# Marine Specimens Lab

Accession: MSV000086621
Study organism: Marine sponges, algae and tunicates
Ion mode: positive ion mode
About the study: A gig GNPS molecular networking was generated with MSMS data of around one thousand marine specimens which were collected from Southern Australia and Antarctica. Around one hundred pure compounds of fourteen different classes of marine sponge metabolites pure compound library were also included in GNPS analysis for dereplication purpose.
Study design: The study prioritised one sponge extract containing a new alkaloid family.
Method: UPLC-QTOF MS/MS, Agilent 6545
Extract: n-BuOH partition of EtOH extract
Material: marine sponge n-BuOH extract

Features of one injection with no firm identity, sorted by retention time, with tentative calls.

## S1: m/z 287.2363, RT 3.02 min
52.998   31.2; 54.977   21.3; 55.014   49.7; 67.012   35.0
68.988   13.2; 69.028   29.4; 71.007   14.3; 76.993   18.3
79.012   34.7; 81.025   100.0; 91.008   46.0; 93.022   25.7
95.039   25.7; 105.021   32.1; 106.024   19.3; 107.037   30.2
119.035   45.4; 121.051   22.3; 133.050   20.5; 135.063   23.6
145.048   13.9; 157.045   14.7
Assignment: Tentative composition C18H32NaO+. This ion alone may not settle the call. Much of the strong signal is not assigned to this ion.

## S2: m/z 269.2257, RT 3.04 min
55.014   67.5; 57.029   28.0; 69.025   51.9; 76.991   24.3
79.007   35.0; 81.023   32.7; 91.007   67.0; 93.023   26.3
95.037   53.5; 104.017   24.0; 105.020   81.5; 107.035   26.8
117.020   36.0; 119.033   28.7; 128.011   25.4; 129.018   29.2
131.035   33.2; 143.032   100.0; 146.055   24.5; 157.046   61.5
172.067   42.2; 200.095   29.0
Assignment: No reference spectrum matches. No confident formula.

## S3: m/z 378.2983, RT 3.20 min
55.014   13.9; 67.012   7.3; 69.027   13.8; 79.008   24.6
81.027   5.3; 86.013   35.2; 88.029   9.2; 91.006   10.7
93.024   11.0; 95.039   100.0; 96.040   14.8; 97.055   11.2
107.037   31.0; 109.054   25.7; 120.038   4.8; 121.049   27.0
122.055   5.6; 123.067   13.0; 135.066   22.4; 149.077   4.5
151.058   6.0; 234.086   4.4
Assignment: Ion formula C23H40NO3+; adduct and structure open. This scan alone may not settle the call. Much of the strong signal is not assigned to this ion.
